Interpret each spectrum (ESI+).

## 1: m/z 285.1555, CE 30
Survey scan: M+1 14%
285.155 100 precursor
128.082 23 C5H10N3O+
180.113 17 C9H14N3O+
158.081 10 C7H12NO3+
70.065 6 C4H8N+
116.071 6 C5H10NO2+
243.145 4 C10H19N4O3+ loss of C2H2O
57.070 3 C4H9+
267.137 2
58.065 2 C3H8N+
112.075 2 C6H10NO+
198.123 2 C9H16N3O2+ loss of C3H5NO2
250.071 2
71.085 2 C5H11+
84.081 2 C5H10N+
182.129 2 C9H16N3O+
110.071 1 C5H8N3+
208.060 1
71.049 1 C4H7O+
225.088 1 C10H13N2O4+ loss of C2H8N2
226.119 1 C10H16N3O3+ loss of C2H5NO
72.081 1 C4H10N+
100.087 1 C4H10N3+
114.091 1 C6H12NO+
85.101 1 C6H13+
180.066 1
86.097 1
89.060 1
Call: C12H21N4O4+; most likely C12H20N4O4 as [M+H]+. No structure assigned. Class: Carboxylic acids and derivatives. Retention 174 s.

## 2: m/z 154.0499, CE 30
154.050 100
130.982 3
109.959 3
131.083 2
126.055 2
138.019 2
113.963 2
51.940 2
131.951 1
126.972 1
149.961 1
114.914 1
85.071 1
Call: C7H8NO3+; most likely C7H7NO3 as [M+H]+. No structure assigned. Retention 173 s.

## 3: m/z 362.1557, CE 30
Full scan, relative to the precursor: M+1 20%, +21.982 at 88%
201.123 100 C9H17N2O3+
86.097 75 C5H12N+
229.118 33 C10H17N2O4+
120.065 24 C4H10NO3+
215.139 20 C10H19N2O3+
197.129 13 C10H17N2O2+
155.118 10 C8H15N2O+
243.134 10 C11H19N2O4+
102.055 7 C4H8NO2+
129.066 7 C5H9N2O2+
326.172 6
74.060 5 C3H8NO+
84.045 5 C4H6NO+
84.081 4 C5H10N+
225.123 4 C11H17N2O3+
70.065 3
69.070 3
133.061 3
170.117 3
183.113 3
74.024 3
134.045 3
184.097 2
88.040 2
56.050 2
Call: Tentatively Asp-Leu-Asp, CC(C)CC(NC(=O)C(N)CC(=O)O)C(=O)NC(CC(=O)O)C(=O)O or a related isomer (C14H23N3O8, [M+H]+). Class: Peptidomimetics. Retention 174 s.
Chance of each structure for C14H23N3O8 [M+H]+: Asp-Ile-Asp, CCC(C)C(NC(=O)C(N)CC(=O)O)C(=O)NC(CC(=O)O)C(=O)O, p=0.10 | Asp-Leu-Asp, CC(C)CC(NC(=O)C(N)CC(=O)O)C(=O)NC(CC(=O)O)C(=O)O, p=0.08 | CC(C)CC(NC(=O)CC(N)C(=O)O)C(=O)NC(CC(=O)O)C(=O)O (in silico), p=0.04 | none of these, p=0.78

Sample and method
Acquired on: Thermo Q Exactive Orbitrap
Preparation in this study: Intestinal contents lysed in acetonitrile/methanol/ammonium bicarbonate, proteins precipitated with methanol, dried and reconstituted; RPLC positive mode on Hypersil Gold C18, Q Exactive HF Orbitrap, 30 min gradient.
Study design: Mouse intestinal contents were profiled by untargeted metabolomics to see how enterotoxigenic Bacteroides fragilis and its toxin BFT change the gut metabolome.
Run type: pooled QC
Run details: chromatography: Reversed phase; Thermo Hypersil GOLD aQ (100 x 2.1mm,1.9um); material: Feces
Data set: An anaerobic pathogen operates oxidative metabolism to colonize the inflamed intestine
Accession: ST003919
